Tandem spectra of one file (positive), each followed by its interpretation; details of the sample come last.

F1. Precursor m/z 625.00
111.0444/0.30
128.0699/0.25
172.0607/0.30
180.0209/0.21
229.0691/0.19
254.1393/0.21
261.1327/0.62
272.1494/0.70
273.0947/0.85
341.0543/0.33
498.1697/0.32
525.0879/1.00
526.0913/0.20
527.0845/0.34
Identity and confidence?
Reads as inorganic or metal-containing ion. This scan alone may not settle the call. Retention time: 2.7 min.

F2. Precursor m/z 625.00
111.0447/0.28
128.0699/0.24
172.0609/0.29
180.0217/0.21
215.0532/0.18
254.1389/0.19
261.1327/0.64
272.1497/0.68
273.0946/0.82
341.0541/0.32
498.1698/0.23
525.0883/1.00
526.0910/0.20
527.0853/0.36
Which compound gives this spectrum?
Reads as inorganic or metal-containing ion. This scan alone may not settle the call. Retention time: 2.7 min.

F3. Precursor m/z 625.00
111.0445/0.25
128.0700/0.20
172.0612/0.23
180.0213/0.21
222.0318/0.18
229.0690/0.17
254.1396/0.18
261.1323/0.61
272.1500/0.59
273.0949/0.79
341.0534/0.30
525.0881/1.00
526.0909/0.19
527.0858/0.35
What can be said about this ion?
Reads as inorganic or metal-containing ion. This scan alone may not settle the call. Retention time: 2.7 min.

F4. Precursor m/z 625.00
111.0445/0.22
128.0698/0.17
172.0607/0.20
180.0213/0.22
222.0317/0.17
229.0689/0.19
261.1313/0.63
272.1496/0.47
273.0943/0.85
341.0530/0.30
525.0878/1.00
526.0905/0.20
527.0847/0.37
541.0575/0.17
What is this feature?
Reads as inorganic or metal-containing ion. This scan alone may not settle the call. Retention time: 2.7 min.

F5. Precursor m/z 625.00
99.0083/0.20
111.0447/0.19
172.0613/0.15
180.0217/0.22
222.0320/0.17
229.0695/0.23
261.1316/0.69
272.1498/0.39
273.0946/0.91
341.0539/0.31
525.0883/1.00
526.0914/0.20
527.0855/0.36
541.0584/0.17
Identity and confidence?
Reads as inorganic or metal-containing ion. This scan alone may not settle the call. Retention time: 2.7 min.

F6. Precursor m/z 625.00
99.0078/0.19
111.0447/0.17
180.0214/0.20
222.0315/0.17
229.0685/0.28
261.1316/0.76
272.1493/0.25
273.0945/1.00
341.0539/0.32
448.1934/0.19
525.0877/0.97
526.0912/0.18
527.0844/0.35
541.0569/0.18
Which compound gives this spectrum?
Reads as inorganic or metal-containing ion. This scan alone may not settle the call. Retention time: 2.7 min.

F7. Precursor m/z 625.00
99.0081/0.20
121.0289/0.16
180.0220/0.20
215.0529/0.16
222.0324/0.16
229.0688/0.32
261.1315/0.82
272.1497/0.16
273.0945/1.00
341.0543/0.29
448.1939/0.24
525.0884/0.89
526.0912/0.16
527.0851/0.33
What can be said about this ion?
Reads as inorganic or metal-containing ion. This scan alone may not settle the call. Retention time: 2.7 min.

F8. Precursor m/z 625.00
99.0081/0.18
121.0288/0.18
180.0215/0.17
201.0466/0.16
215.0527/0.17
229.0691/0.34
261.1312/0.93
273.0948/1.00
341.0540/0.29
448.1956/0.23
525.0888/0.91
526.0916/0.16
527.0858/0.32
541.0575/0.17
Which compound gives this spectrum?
Reads as inorganic or metal-containing ion. This scan alone may not settle the call. Retention time: 2.7 min.

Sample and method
Source given for the study: cover crops
Setting: hydroponic
Material: root exudate
Method: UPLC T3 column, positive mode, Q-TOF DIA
Dataset: CoverCrop RootExudates LCMS/MS DIA
Accession: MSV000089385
